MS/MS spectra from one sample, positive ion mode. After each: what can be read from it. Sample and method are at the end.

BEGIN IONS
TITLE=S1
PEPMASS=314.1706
116.0686 350
117.0691 73
150.0530 73
153.1036 73
155.0805 102 C7H11N2O2+
171.1138 449
181.0405 91
181.0961 115 C9H13N2O2+
199.1071 490 C9H15N2O3+
203.0456 196
213.1236 717 C10H17N2O3+
267.1582 83 C13H21N3O3+•
308.0214 112
314.1717 999 precursor
END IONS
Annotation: Ion formula probably C14H24N3O5+. (p = 0.58). RT 0.7 min.
Candidates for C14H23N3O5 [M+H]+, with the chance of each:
Thr-Pro-Pro, CC(O)C(N)C(=O)N1CCCC1C(=O)N1CCCC1C(=O)O 0.38
Pro-Thr-Pro, CC(O)C(NC(=O)C1CCCN1)C(=O)N1CCCC1C(=O)O 0.07
not listed 0.55

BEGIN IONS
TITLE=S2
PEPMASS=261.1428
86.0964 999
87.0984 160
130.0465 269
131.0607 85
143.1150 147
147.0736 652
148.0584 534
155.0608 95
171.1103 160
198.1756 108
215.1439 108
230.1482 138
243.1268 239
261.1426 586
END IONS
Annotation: Ion formula probably C11H21N2O5+. This scan alone may not settle the call. RT 0.6 min.

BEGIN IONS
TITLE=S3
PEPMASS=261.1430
84.0451 55
86.0961 999 C5H12N+
87.1013 55
127.0543 85 C10H7+
130.0494 135 C5H8NO3+
147.0760 305 C5H11N2O3+
148.0578 208
171.1019 51
175.1049 61
182.1182 57
200.1275 63 C10H18NO3+
243.1339 55 C11H19N2O4+
246.0216 53
261.1417 463 precursor
END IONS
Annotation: [M+H]+ of C11H20N2O5; a weak lead is Leu-Glu, CC(C)CC(N)C(=O)NC(CCC(=O)O)C(=O)O or something close to it. Class: Carboxylic acids and derivatives. (p = 0.58). RT 0.6 min.

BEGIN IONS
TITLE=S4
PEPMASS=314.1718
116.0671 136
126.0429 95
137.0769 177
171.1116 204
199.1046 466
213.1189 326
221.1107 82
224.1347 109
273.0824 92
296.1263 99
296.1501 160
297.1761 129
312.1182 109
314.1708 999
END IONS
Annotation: Ion formula probably C14H24N3O5+. This scan alone may not settle the call. RT 0.7 min.

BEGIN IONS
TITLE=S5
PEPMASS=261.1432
86.0961 999 C5H12N+
110.0723 60
130.0502 181 C5H8NO3+
132.0993 98
147.0754 716 C5H11N2O3+
148.0614 313 C8H8N2O+•
171.1142 76
185.0839 73
189.0096 60
198.0109 68
230.0983 52
243.1058 56
243.1370 167
261.1422 503 precursor
END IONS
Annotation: Likely formula C11H20N2O5 ([M+H]+, ion C11H21N2O5+). This scan alone may not settle the call. (p = 0.72). RT 0.6 min.

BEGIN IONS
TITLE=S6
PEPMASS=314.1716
116.0699 285 C5H10NO2+
121.0654 53
121.0800 59
153.1011 76 C8H13N2O+
155.0828 59
156.0843 55
171.1124 258 C8H15N2O2+
172.1131 91
173.1294 78
183.1056 53
199.1070 388 C9H15N2O3+
213.1230 547 C10H17N2O3+
312.1671 51
314.1709 999 precursor
END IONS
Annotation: Likely formula C14H23N3O5 ([M+H]+, ion C14H24N3O5+). (p = 0.86). RT 0.8 min.
Candidates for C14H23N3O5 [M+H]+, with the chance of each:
Thr-Pro-Pro, CC(O)C(N)C(=O)N1CCCC1C(=O)N1CCCC1C(=O)O 0.38
Pro-Thr-Pro, CC(O)C(NC(=O)C1CCCN1)C(=O)N1CCCC1C(=O)O 0.12
NC(CCO)C(=O)N1CCCC1C(=O)N1CCCC1C(=O)O (in silico) 0.05
not listed 0.45

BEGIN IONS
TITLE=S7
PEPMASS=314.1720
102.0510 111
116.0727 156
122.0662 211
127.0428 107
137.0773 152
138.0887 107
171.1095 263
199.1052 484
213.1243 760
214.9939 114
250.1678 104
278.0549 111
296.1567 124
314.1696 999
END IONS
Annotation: Ion formula probably C14H24N3O5+. This scan alone may not settle the call. RT 0.7 min.

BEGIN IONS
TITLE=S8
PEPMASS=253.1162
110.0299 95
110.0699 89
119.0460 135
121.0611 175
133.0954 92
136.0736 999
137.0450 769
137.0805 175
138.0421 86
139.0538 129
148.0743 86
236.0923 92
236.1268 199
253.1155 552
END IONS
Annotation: Tentative formulas, best first: C10H18N2NaO4+ 0.12. By mass alone: 110.0699 C5H8N3+. RT 0.7 min.

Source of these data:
Organism: Homo sapiens
Mass spectrometer: maXis
Study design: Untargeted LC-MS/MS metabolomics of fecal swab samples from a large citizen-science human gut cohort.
Clinical group: unhealthy (not otherwise specified)
Extract: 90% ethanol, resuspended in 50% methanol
Material: feces
Title: AmericanGut3K dataset
Repository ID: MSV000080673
